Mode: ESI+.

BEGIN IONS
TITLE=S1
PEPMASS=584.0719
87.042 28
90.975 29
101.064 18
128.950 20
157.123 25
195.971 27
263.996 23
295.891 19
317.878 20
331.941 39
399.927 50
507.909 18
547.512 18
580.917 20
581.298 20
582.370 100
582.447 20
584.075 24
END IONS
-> By mass alone: 157.123 C9H17O2+. RT = 9.5 min

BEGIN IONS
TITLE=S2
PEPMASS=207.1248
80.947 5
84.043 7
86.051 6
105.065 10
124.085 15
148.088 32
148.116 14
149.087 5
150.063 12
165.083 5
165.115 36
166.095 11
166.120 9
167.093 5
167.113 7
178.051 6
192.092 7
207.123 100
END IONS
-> Best ion formula, uncertain: C10H15N4O+. RT = 9.5 min

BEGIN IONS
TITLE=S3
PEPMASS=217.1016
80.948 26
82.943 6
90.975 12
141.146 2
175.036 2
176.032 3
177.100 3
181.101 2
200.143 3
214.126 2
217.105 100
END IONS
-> Reads as inorganic or metal-containing ion. This scan alone may not settle the call. RT = 9.5 min

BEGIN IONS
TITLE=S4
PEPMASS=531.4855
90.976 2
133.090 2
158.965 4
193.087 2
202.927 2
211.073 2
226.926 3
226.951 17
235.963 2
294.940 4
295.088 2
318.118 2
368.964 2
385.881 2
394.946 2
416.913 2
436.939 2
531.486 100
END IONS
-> Composition C32H64N2NaO2+; not identified further. This ion alone may not settle the call. RT = 9.6 min

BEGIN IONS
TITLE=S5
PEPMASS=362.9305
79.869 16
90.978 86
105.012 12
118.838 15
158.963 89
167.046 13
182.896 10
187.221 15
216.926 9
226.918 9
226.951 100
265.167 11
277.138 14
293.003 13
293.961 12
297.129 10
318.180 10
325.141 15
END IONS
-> Reads as inorganic or metal-containing ion. This scan alone may not settle the call. RT = 9.6 min

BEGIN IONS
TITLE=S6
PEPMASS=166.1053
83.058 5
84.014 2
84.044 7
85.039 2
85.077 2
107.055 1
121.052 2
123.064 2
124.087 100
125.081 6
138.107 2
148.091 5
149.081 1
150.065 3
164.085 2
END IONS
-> No annotation. RT = 9.7 min

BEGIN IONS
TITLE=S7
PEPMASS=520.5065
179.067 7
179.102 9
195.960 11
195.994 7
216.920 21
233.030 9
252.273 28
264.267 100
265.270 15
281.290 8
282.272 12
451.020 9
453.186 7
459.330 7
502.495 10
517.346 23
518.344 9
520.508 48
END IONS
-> Composition C34H66NO2+; not identified further. This scan alone may not settle the call. RT = 9.8 min

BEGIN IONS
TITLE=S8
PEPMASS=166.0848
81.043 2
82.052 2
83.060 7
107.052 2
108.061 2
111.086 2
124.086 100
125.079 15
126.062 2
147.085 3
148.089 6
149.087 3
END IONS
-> By mass alone: 124.086 C6H10N3+. RT = 9.8 min

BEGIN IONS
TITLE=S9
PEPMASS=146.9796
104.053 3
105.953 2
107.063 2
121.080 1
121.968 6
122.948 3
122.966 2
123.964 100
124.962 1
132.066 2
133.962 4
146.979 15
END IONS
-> Reads as inorganic or metal-containing ion. RT = 9.8 min

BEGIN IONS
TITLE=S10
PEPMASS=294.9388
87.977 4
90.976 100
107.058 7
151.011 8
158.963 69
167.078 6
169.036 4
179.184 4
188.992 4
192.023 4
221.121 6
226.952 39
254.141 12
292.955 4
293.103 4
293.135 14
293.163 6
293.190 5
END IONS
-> Likely salt cluster ion: C4O4F6Na3+. RT = 9.8 min

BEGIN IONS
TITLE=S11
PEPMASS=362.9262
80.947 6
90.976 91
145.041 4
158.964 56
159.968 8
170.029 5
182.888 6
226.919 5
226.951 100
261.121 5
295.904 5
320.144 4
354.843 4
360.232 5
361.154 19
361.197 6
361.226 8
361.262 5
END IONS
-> Reads as inorganic or metal-containing ion. RT = 9.9 min

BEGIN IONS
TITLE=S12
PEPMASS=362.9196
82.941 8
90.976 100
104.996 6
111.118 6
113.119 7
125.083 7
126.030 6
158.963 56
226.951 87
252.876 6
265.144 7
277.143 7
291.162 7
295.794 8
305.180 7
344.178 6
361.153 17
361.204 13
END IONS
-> Reads as inorganic or metal-containing ion. RT = 9.9 min

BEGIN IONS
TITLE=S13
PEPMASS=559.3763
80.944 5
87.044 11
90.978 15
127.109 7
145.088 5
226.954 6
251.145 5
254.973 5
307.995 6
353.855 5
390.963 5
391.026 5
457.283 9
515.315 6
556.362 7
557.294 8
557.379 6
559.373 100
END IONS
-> By mass alone: 87.044 C4H7O2+. RT = 9.9 min

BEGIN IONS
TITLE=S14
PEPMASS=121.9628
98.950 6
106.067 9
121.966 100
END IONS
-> Reads as inorganic or metal-containing ion. This scan alone may not settle the call. RT = 10.0 min

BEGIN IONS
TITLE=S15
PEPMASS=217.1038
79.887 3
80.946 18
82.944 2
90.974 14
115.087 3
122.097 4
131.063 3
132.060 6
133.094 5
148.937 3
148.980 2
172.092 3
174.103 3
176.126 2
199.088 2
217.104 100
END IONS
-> Reads as inorganic or metal-containing ion. This scan alone may not settle the call. RT = 10.0 min

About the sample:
Organism or sample type: Homo sapiens
Instrument: impact
Method: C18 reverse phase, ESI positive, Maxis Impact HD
Clinical group: healthy
Time: day 18
Material: feces
Extract: ethanol-water (9:1)
Project: Malawi Legume Study
Accession: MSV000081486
